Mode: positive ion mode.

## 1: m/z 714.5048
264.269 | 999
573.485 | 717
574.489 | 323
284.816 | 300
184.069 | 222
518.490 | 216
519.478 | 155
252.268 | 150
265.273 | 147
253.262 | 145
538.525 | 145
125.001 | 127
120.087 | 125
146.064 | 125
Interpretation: Tentative composition C39H73NO8P+. Estimated probability 0.76. Elutes at 12.9 min.
Peak formulas, by exact mass: 125.001: C2H6O4P+; 252.268: C17H34N+; 264.269: C18H34N+; 518.490: C34H64NO2+; 519.478: C34H63O3+; 573.485: C37H65O4+

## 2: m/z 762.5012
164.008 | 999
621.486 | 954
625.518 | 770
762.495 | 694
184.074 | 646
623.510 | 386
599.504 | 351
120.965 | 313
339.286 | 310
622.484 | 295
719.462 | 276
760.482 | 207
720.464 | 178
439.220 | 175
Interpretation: Tentative composition C41H74NNaO8P+. Estimated probability 0.66. Elutes at 13.3 min.
Peak formulas, by exact mass: 164.008: C2H8NNaO4P+; 625.518: C39H70NaO4+; 719.462: C39H69NaO8P+; 762.495: C41H74NNaO8P+ (precursor)

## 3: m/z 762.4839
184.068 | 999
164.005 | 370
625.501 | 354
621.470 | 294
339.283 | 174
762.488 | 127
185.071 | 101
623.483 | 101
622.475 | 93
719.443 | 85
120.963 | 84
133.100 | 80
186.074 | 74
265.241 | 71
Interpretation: Tentative composition C41H74KNO7P+. This ion alone may not settle the call. Some main peaks are unassigned, so the spectrum may be mixed. Elutes at 13.3 min.

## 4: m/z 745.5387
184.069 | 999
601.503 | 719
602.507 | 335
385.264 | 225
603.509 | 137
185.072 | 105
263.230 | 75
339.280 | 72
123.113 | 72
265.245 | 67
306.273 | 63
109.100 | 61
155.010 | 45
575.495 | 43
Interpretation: Tentative composition C41H78O9P+. Elutes at 13.3 min.

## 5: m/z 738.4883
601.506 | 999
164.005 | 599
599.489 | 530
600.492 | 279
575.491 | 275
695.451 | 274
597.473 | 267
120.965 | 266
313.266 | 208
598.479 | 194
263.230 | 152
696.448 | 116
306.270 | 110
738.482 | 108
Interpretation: Neutral losses: C2H8NO4P to 597.473. Formula: undetermined. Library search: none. Elutes at 13.3 min.

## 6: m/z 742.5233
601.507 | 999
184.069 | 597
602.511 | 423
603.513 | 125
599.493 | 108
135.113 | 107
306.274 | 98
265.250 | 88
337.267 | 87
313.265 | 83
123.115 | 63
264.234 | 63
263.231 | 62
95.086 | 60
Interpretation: Neutral losses: C2H8NO4P to 601.507. By mass alone: 95.086 C7H11+. Formula: undetermined. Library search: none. Elutes at 13.4 min.

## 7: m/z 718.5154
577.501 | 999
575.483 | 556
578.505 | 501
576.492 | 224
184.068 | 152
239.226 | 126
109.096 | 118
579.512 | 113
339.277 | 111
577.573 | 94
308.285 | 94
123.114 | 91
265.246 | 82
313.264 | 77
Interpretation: Tentative composition C42H73NO6P+. Estimated probability 0.61. Elutes at 13.5 min.
Peak formulas, by exact mass: 577.501: C40H65O2+; 579.512: C40H67O2+

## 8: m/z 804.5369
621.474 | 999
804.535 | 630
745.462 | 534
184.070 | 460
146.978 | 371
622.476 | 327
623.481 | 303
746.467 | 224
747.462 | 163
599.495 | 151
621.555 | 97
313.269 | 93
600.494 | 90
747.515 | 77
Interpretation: Tentative composition C42H79NO11P+. A better scan would help confirm this. Estimated probability 0.76. Elutes at 13.5 min.
Peak formulas, by exact mass: 600.494: C38H66NO4+; 745.462: C39H70O11P+; 747.515: C40H76O10P+; 804.535: C42H79NO11P+ (precursor)

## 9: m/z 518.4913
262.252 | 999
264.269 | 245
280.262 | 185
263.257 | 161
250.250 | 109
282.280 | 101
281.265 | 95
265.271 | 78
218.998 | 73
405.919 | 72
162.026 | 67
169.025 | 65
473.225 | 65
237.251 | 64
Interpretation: Likely formula C34H65NO3 ([M+H-H2O]+, ion C34H64NO2+). Estimated probability 0.76. Elutes at 13.5 min.
Peak formulas, by exact mass: 250.250: C17H32N+; 262.252: C18H32N+; 264.269: C18H34N+; 280.262: C18H34NO+; 282.280: C18H36NO+

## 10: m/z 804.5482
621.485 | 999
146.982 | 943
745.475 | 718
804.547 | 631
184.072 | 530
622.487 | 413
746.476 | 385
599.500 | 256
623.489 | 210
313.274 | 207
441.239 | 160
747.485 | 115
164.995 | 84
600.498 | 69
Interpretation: Likely formula C44H80NO8P ([M+Na]+, ion C44H80NNaO8P+). Estimated probability 0.80. Elutes at 13.5 min.
Peak formulas, by exact mass: 146.982: C2H5NaO4P+; 313.274: C19H37O3+; 745.475: C41H71NaO8P+; 746.476: C40H70NNaO8P+; 747.485: C41H73NaO8P+; 804.547: C44H80NNaO8P+ (precursor)

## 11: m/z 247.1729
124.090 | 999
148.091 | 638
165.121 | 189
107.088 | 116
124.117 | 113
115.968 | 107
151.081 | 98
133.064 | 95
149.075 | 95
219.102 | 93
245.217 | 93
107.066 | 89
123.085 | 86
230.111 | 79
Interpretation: Possibly a dimer of the ion at 124.090. By mass alone: 165.121 C6H17N2O3+. Ranked ion formulas (unconfirmed): C13H27O2S+ (score 0.12, explains 34%). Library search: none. Elutes at 13.8 min.

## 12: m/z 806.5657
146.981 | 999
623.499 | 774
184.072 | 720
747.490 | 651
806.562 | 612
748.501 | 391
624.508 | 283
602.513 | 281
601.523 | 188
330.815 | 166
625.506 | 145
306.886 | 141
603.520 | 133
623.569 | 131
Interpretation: Tentative composition C46H81NO8P+. Estimated probability 0.77. Elutes at 16.3 min.
Peak formulas, by exact mass: 184.072: C5H15NO4P+; 601.523: C39H69O4+; 602.513: C38H68NO4+; 747.490: C43H72O8P+; 806.562: C46H81NO8P+ (precursor)

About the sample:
Organism: Homo sapiens
Acquired on: maXis
Method: aqueous extract, maXis
Material: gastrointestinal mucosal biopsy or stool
Study: Human dataset
Repository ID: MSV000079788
